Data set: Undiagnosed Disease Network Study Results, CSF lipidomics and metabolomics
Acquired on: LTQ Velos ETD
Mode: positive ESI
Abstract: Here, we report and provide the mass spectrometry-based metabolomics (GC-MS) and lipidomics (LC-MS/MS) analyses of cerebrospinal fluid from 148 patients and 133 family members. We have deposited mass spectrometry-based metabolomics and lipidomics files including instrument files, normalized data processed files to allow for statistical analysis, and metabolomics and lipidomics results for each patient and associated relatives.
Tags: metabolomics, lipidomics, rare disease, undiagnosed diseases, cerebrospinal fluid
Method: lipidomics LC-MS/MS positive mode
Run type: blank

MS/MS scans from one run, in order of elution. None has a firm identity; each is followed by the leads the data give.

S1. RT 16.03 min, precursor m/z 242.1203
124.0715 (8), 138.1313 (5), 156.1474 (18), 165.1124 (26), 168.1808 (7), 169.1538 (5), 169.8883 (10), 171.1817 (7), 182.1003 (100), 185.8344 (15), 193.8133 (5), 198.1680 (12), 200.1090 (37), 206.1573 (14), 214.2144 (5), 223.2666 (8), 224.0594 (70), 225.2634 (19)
Losses from the precursor: C2H2O to 200.1090, C2H4O2 to 182.1003. Formula: undetermined. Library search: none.

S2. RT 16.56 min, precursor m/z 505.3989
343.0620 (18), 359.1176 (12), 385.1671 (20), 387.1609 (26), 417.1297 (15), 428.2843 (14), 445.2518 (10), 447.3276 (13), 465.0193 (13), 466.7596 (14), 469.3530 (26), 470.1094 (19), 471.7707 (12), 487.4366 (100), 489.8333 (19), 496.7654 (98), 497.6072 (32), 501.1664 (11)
Ion formula probably C30H53N2O4+. A better scan would help confirm this. Much of the strong signal is not assigned to this ion.

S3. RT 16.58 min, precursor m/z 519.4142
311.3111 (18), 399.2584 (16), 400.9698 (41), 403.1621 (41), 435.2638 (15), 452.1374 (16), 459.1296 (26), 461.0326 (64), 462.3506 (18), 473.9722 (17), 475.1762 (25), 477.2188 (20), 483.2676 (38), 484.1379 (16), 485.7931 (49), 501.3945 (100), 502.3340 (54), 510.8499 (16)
Ion formula probably C31H55N2O4+. A better scan would help confirm this. Much of the strong signal is not assigned to this ion.
